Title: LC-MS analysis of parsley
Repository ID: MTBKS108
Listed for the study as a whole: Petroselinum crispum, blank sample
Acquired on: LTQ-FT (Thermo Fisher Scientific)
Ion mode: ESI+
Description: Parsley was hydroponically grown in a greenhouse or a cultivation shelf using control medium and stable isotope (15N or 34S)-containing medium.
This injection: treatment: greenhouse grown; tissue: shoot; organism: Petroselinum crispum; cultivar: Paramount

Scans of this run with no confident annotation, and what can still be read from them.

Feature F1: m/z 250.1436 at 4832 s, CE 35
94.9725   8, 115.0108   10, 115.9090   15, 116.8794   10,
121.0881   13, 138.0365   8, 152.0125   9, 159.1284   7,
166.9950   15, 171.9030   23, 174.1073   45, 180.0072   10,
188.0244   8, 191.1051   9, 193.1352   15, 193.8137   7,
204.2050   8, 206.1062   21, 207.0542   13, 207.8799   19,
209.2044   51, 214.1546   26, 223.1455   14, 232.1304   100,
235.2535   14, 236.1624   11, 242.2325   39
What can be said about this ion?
Ion formula probably C14H20NO3+. Some main peaks are unassigned, so the spectrum may be mixed.

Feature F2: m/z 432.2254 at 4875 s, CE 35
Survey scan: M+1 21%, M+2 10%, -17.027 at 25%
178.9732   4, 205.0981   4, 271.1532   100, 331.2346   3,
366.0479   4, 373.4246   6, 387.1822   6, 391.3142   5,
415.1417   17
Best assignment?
Ranked ion formulas (unconfirmed): C19H35N3O6P+ (score 0.36, explains 46%). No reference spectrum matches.

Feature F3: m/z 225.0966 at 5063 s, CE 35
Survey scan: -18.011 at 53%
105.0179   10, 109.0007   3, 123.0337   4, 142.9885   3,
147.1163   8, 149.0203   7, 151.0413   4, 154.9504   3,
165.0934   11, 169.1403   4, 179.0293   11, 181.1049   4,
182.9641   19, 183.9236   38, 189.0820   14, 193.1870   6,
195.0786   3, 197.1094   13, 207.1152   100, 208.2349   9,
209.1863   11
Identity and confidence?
No formula scored well. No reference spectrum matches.

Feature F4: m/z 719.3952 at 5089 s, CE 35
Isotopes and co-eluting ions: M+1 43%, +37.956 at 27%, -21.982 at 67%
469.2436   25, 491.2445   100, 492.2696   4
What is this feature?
Ranked ion formulas (unconfirmed): C37H60NaO12+ (score 0.14, explains 72%). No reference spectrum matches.

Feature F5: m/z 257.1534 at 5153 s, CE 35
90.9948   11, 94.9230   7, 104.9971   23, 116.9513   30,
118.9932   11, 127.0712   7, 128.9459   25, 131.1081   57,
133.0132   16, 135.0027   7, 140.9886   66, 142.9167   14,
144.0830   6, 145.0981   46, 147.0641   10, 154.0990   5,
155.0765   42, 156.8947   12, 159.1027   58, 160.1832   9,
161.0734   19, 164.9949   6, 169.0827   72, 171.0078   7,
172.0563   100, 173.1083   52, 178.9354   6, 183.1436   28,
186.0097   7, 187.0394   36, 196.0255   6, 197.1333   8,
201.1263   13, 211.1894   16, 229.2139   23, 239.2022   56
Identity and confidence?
Ion formula probably C17H21O2+. This spectrum alone may not be enough to confirm it. Some main peaks are unassigned, so the spectrum may be mixed.

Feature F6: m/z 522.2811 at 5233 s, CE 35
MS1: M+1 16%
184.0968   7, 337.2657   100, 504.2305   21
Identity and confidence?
Ranked ion formulas (unconfirmed): C24H45NO9P+ (score 0.17, explains 60%). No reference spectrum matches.

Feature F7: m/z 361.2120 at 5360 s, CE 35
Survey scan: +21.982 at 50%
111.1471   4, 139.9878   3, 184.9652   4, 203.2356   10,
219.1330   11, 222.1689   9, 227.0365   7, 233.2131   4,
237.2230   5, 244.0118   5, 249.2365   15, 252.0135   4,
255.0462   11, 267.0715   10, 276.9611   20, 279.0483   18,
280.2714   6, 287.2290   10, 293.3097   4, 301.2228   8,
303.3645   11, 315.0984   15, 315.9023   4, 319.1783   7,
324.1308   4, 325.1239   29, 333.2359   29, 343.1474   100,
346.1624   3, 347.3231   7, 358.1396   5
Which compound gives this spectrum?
Ion formula probably C20H29N2O4+. Some main peaks are unassigned, so the spectrum may be mixed.

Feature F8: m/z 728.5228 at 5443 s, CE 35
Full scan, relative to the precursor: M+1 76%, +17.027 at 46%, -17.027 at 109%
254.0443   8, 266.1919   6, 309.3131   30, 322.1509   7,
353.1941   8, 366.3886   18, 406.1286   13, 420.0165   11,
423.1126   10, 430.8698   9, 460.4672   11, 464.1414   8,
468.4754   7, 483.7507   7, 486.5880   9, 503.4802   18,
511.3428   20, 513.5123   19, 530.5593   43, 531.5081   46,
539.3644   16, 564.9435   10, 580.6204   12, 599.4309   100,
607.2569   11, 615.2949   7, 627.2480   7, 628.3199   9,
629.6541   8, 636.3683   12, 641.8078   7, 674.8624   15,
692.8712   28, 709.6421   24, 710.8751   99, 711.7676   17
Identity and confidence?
Ion formula probably C40H75NO8P+.

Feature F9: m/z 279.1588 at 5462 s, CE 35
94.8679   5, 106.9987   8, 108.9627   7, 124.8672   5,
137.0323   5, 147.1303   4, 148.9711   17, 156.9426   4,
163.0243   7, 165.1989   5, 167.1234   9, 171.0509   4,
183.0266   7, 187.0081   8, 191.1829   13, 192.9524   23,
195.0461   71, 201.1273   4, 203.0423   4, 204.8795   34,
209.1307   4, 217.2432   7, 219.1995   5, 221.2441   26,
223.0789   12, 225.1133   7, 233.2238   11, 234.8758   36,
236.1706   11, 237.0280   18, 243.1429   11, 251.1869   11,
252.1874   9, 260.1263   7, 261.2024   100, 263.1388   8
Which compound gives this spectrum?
Ion formula probably C16H23O4+. Some main peaks are unassigned, so the spectrum may be mixed.

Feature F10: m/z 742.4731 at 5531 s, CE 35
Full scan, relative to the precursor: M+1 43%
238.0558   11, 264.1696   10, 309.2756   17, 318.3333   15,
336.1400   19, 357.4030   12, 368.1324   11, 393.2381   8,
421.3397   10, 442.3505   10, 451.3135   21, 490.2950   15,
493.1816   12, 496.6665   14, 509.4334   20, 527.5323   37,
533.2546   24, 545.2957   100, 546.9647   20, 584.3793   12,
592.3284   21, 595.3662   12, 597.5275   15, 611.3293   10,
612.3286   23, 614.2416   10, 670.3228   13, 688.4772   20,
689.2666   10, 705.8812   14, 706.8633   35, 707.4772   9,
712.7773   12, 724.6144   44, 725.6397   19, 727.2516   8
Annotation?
Ion formula probably C39H68NO12+. Some main peaks are unassigned, so the spectrum may be mixed.

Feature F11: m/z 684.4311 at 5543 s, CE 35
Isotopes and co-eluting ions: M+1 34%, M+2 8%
219.0194   6, 227.1784   4, 255.1310   9, 301.1957   4,
307.2048   6 <C22H27O+>, 399.6906   4, 452.5397   3, 467.3463   3,
469.3404   10 <C26H47NO6+•>, 487.3591   100 <C34H47O2+>, 496.3448   3, 504.9167   9,
505.5287   14, 508.2172   5, 557.6153   5, 577.7587   3,
589.6966   3, 600.3198   4, 624.4327   3, 631.5675   9,
647.9391   3, 648.9191   6, 649.7115   4, 665.3500   13,
666.5981   8
What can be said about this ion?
Ion formula probably C36H62NO11+. (p = 0.54)

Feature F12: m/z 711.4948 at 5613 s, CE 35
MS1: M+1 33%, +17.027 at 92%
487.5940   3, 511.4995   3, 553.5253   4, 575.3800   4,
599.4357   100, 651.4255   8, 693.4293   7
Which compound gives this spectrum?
Ranked ion formulas (unconfirmed): C42H67N2O7+ (score 0.09, explains 49%). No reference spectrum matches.

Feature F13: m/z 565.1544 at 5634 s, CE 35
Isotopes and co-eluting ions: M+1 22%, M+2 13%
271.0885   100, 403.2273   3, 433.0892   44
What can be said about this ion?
Ranked ion formulas (unconfirmed): C30H31O7P2+ (score 0.28, explains 83%). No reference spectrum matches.

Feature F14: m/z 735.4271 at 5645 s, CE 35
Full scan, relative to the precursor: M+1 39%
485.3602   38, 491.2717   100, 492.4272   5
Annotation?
Ranked ion formulas (unconfirmed): C35H63N2O14+ (score 0.16, explains 81%). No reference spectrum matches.

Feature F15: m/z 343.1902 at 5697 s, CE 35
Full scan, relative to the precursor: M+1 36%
191.1060   100 <C12H15O2+>, 324.3958   13, 325.3196   26
Identity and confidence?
Ion formula probably C21H27O4+. (p = 0.65)
